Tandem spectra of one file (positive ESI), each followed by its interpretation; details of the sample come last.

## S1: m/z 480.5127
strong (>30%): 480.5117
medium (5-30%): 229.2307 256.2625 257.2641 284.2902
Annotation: C32H66NO+; most likely C32H65NO as [M+H]+. No structure assigned. It comes off at 11.5 min.

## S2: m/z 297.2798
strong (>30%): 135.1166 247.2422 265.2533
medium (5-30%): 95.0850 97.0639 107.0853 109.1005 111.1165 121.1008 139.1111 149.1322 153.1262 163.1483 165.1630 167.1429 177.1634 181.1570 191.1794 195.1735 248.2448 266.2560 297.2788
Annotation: Losses from the precursor: CH4O to 265.2533. Fragment formulas: 265.2533 C18H33O+, 247.2422 C18H31+, 149.1322 C11H17+, 135.1166 C10H15+. C19H37O2+; most likely C19H36O2 as [M+H]+. No structure assigned. Likely class: Fatty Acyls. Confidence 0.97. It comes off at 11.5 min.

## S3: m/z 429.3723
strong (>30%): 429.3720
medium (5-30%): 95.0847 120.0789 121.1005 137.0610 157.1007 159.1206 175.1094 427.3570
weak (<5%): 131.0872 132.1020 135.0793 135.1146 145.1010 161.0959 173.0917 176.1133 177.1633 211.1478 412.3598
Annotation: Low-mass fragments fit 157.1007 C12H13+, 121.1005 C9H13+, 95.0847 C7H11+. It comes off at 11.5 min.

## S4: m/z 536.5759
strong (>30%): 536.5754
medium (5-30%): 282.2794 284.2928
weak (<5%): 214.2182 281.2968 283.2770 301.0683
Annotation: Tentatively N-octadecyloctadecanamide, CCCCCCCCCCCCCCCCCCNC(=O)CCCCCCCCCCCCCCCCC or a related isomer (C36H73NO, [M+H]+). This scan alone may not settle the call. Confidence 0.62. It comes off at 11.5 min.
Candidates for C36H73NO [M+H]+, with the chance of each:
- 0.62 N-octadecyloctadecanamide, CCCCCCCCCCCCCCCCCCNC(=O)CCCCCCCCCCCCCCCCC
- 0.04 16-methyl-N-(16-methylheptadecyl)heptadecanamide, CC(C)CCCCCCCCCCCCCCCNC(=O)CCCCCCCCCCCCCCC(C)C
- 0.34 something else

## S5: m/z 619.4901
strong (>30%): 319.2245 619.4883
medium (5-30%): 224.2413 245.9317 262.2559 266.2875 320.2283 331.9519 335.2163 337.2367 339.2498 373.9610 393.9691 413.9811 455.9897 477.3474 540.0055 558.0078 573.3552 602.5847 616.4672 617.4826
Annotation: Ion formula probably C33H67N2O8+. This scan alone may not settle the call. It comes off at 11.6 min.

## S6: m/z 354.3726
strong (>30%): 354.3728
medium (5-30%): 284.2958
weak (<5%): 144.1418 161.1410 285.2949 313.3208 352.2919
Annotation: Likely amylamine-C18:0, CCCCCCCCCCCCCCCCCC(=O)NCCCCC or a close isomer (C23H47NO, [M+H]+). Likely class: Fatty Acyls. This scan alone may not settle the call. Confidence 0.77. It comes off at 11.6 min.
Candidates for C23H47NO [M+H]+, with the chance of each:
- 0.31 amylamine-C18:0, CCCCCCCCCCCCCCCCCC(=O)NCCCCC
- 0.07 N-(3-methylbutyl)octadecanamide, CCCCCCCCCCCCCCCCCC(=O)NCCC(C)C
- 0.03 N-pentan-3-yloctadecanamide, CCCCCCCCCCCCCCCCCC(=O)NC(CC)CC
- 0.59 something else

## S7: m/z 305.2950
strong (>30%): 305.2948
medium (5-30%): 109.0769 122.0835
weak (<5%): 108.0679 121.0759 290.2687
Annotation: Main product ions: 121.0759 C7H9N2+, 109.0769 C6H9N2+. Ion formula probably C20H37N2+. Confidence 0.88. It comes off at 11.7 min.
Candidates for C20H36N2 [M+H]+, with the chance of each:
- 0.42 4-N-tetradecylbenzene-1,4-diamine, CCCCCCCCCCCCCCNc1ccc(N)cc1
- 0.58 something else

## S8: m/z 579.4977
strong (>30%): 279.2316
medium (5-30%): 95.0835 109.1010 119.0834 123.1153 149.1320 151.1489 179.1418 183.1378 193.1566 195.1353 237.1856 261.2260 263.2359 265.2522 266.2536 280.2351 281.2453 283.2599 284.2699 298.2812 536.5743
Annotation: Main product ions: 279.2316 C18H31O2+, 265.2522 C18H33O+, 149.1320 C11H17+, 109.1010 C8H13+. Ion formula probably C36H67O5+. Confidence 0.86. It comes off at 12.1 min.

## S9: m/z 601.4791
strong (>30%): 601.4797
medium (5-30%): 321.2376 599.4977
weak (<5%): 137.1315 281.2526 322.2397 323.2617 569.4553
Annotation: Ion formula probably C36H66NaO5+. This scan alone may not settle the call. It comes off at 12.1 min.

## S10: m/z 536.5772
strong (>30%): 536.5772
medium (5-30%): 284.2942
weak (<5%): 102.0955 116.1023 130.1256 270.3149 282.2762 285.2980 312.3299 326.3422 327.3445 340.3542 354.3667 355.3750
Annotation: Tentatively N-octadecyloctadecanamide, CCCCCCCCCCCCCCCCCCNC(=O)CCCCCCCCCCCCCCCCC or a related isomer (C36H73NO, [M+H]+). This scan alone may not settle the call. Confidence 0.50. It comes off at 12.1 min.
Candidates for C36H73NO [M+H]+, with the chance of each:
- 0.31 N-octadecyloctadecanamide, CCCCCCCCCCCCCCCCCCNC(=O)CCCCCCCCCCCCCCCCC
- 0.05 16-methyl-N-(16-methylheptadecyl)heptadecanamide, CC(C)CCCCCCCCCCCCCCCNC(=O)CCCCCCCCCCCCCCC(C)C
- 0.64 something else

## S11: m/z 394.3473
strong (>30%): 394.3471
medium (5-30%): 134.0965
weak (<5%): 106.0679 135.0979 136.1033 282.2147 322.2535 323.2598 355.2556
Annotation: Main product ions: 322.2535 C23H32N+, 134.0965 C9H12N+. [M+H]+ of C28H43N; best candidate, uncertain: DODPA, CC(C)(C)CC(C)(C)c1ccc(Nc2ccc(C(C)(C)CC(C)(C)C)cc2)cc1. Likely class: Benzene and substituted derivatives. Confidence 0.70. It comes off at 12.1 min.
Candidates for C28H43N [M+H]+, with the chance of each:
- 0.70 DODPA, CC(C)(C)CC(C)(C)c1ccc(Nc2ccc(C(C)(C)CC(C)(C)C)cc2)cc1
- 0.12 CCCCCC(C)(C)c1ccc(Nc2ccc(C(C)(C)CCCCC)cc2)cc1
- 0.04 CCC(C)(C)C(C)(C)c1ccc(Nc2ccc(C(C)(C)C(C)(C)CC)cc2)cc1
- 0.14 something else

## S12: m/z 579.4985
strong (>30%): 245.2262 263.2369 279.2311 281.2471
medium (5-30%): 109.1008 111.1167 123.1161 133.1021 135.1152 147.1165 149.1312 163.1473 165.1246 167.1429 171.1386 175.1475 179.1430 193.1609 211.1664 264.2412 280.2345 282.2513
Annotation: Assigned ions: 281.2471 C18H33O2+, 263.2369 C18H31O+, 245.2262 C18H29+. Ion formula probably C36H67O5+. Confidence 0.86. It comes off at 12.1 min.

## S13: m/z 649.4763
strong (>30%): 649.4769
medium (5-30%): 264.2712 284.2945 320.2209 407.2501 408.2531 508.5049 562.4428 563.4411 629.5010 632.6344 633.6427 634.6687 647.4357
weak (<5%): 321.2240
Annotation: The ion is C35H66N2NaO7+. This scan alone may not settle the call. It comes off at 12.1 min.

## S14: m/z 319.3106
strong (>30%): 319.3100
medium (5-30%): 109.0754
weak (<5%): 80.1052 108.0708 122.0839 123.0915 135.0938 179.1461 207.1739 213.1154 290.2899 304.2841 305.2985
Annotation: The ion is C21H39N2+. This scan alone may not settle the call. It comes off at 12.1 min.

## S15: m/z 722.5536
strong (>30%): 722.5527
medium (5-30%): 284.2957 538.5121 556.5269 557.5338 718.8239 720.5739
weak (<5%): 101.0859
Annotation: Ion formula probably C40H77NNaO8+. This scan alone may not settle the call. Confidence 0.70. It comes off at 12.2 min.

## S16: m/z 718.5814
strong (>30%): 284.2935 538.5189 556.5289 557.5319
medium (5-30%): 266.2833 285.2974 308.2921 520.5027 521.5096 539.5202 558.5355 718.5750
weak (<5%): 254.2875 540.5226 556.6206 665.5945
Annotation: Losses from the precursor: C6H10O5 to 556.5289, C6H12O6 to 538.5189. Fragments: 556.5289 C34H70NO4+, 538.5189 C34H68NO3+. Tentatively the lipid HexCer 34:0;O3 (C40H79NO9, [M+H]+). Confidence 0.57. It comes off at 12.2 min.

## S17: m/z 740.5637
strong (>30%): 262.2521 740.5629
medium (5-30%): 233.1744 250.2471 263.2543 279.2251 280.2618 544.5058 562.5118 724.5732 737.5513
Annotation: C42H78NO9+; most likely C42H77NO9 as [M+H]+. No structure assigned. This scan alone may not settle the call. Confidence 0.73. It comes off at 12.2 min.

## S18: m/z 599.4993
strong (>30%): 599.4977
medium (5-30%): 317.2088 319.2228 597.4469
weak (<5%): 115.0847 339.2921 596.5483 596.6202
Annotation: Ion formula probably C37H68NaO4+. Another ion of the same compound would help confirm this. Confidence 0.67. It comes off at 12.3 min.

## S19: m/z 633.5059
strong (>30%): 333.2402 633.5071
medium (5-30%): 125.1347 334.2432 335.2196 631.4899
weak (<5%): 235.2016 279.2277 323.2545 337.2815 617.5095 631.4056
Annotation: Main product ions: 279.2277 C16H32NaO2+, 235.2016 C14H28NaO+. Ion formula probably C37H70NaO6+. Confidence 0.70. It comes off at 12.4 min.

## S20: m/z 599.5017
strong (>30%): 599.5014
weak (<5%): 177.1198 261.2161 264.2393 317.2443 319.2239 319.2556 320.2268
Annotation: The ion is C37H68NaO4+. Another ion of the same compound would help confirm this. It comes off at 12.4 min.

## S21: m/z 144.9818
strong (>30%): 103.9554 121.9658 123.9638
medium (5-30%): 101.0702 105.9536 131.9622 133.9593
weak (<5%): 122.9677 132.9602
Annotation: Reads as inorganic or metal-containing ion. Confidence 0.80. It comes off at 12.5 min.

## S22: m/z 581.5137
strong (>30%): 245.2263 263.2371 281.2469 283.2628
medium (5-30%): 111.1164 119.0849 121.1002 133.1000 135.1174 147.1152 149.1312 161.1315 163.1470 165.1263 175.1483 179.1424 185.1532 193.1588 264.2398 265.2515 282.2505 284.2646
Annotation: Fragments: 283.2628 C18H35O2+, 263.2371 C18H31O+. Tentatively 12-[(Z,12R)-12-hydroxyoctadec-9-enoyl]oxyoctadecanoic acid, CCCCCCC(O)CC=CCCCCCCCC(=O)OC(CCCCCC)CCCCCCCCCCC(=O)O or a related isomer (C36H68O5, [M+H]+). Likely class: Fatty Acyls. Confidence 0.52. It comes off at 12.5 min.
Candidates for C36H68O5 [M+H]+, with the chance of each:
- 0.24 12-[(Z,12R)-12-hydroxyoctadec-9-enoyl]oxyoctadecanoic acid, CCCCCCC(O)CC=CCCCCCCCC(=O)OC(CCCCCC)CCCCCCCCCCC(=O)O
- 0.76 something else

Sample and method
Sample origin: Homo sapiens
Acquired on: maXis
Study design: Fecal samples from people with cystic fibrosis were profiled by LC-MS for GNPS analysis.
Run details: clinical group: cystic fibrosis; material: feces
Project: CF Fecal study
